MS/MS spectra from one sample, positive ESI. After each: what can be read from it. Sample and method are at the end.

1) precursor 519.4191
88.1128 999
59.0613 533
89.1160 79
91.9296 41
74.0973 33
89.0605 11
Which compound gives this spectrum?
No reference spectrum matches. Candidate ion formulas, none certain: C28H59N2O4S+ 0.13. Fragments with one fitting formula: 88.1128 C5H14N+, 59.0613 C2H7N2+. Retention time: 613 s.

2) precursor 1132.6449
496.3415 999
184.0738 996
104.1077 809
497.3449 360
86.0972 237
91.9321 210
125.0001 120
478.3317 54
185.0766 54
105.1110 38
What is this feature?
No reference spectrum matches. No formula scored well. Fragments with one fitting formula: 104.1077 C5H14NO+, 86.0972 C5H12N+. Retention time: 250 s.

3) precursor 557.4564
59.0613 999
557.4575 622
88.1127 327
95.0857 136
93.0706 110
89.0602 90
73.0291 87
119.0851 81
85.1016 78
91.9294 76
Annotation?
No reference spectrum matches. No formula scored well. Fragments with one fitting formula: 95.0857 C7H11+, 93.0706 C7H9+, 89.0602 C4H9O2+, 88.1127 C5H14N+, 85.1016 C6H13+, 73.0291 C3H5O2+, 59.0613 C2H7N2+. Retention time: 446 s.

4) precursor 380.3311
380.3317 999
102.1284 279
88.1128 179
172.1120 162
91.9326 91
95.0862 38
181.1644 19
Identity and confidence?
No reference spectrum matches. Candidate ion formulas, none certain: C27H42N+ 0.86. Assuming C27H42N+: fragment formulas: 172.1120 C12H14N+, 102.1284 C6H16N+, 95.0862 C7H11+, 88.1128 C5H14N+. Retention time: 673 s.

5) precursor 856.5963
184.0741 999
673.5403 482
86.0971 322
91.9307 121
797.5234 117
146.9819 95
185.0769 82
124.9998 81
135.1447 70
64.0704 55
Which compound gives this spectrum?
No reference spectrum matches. No formula scored well. Mass differences fit C3H9N to 797.5234. Fragments with one fitting formula: 86.0971 C5H12N+. Retention time: 514 s.

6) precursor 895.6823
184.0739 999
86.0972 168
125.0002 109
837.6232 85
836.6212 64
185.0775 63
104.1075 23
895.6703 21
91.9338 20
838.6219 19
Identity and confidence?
Best ion formula, uncertain: C51H96N2O8P+. This ion alone may not settle the call. Retention time: 778 s.
Peak assignments: 836.6212 C48H87NO8P+; 184.0739 C5H15NO4P+; 125.0002 C2H6O4P+; 86.0972 C5H12N+

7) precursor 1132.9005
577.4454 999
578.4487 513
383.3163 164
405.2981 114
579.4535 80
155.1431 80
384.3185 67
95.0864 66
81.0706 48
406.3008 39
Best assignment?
Best ion formula, uncertain: C66H124NaO12+. The selected precursor is its M+1 isotope peak. Retention time: 777 s.

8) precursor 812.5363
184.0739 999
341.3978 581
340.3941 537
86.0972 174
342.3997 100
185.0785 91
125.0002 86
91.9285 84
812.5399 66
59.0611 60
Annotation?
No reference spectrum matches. No formula scored well. Fragments with one fitting formula: 86.0972 C5H12N+, 59.0611 C2H7N2+. Retention time: 518 s.

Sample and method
Organism or sample type: Homo sapiens
Mass spectrometer: Q-Exactive
Preparation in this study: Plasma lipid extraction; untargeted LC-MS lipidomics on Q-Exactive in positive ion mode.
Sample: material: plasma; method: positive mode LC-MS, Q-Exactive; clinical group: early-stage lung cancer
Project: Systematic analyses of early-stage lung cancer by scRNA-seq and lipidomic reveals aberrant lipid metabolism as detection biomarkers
